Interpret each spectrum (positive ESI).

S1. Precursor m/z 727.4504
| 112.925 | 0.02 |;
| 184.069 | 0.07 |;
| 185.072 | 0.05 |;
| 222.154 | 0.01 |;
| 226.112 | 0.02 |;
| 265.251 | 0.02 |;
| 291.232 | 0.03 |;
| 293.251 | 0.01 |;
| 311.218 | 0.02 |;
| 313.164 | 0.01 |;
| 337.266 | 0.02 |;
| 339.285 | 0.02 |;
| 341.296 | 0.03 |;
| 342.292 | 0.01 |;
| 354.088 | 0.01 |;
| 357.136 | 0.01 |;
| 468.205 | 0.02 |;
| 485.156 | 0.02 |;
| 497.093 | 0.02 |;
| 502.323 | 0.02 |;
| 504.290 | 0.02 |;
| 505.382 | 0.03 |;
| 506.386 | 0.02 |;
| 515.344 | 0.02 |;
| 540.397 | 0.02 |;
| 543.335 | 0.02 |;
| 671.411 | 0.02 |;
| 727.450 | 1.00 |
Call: Tentative composition C37H68NaO12+. Another ion of the same compound would help confirm this. Confidence 0.69. Eluted at 402 s.
Peak assignments: 727.450 C37H68NaO12+ precursor; 543.335 C25H51O12+; 515.344 C24H51O11+; 357.136 C13H25O11+; 313.164 C16H25O6+; 291.232 C19H31O2+

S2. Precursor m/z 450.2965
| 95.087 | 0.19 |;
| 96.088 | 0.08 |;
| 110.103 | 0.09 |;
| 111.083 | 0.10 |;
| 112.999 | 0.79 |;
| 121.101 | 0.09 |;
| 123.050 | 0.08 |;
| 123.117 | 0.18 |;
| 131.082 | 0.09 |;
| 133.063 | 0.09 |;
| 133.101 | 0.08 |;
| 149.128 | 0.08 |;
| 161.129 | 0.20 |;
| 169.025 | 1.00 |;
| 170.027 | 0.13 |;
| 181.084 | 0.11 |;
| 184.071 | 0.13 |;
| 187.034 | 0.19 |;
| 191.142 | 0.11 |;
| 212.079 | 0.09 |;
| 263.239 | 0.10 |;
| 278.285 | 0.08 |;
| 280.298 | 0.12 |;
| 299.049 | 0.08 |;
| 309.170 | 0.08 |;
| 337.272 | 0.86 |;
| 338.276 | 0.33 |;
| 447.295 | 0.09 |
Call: Tentative composition C22H45NO6P+. Another ion of the same compound would help confirm this. Confidence 0.73. Eluted at 378 s.
Peak assignments: 337.272 C21H37O3+; 280.298 C19H38N+; 191.142 C13H19O+; 187.034 C4H12O6P+; 181.084 C10H13O3+; 169.025 C4H10O5P+; 133.101 C10H13+; 133.063 C9H9O+; 123.117 C9H15+; 121.101 C9H13+; 112.999 CH6O4P+

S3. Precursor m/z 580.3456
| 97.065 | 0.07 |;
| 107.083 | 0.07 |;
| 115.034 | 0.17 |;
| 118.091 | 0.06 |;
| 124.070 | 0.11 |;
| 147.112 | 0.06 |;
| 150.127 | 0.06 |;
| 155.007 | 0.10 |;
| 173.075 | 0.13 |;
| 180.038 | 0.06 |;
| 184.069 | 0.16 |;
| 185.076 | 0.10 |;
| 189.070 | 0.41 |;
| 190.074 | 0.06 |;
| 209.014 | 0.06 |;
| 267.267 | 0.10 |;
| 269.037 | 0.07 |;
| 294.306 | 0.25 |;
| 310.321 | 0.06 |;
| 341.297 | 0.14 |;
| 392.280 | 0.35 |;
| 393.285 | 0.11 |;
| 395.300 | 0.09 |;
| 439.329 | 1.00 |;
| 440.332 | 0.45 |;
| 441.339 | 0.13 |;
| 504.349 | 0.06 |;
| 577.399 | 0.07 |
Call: Mass differences fit C2H8NO4P to 439.329. Formula: undetermined. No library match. Eluted at 438 s.

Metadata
Sample origin: Homo sapiens
Mass spectrometer: maXis
Study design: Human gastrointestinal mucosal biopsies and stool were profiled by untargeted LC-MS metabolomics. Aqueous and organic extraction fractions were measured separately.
Method: organic extract, maXis
Material: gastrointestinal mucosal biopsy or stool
Data set: Human dataset
Tags: Human, Gastrointestinal tract
MassIVE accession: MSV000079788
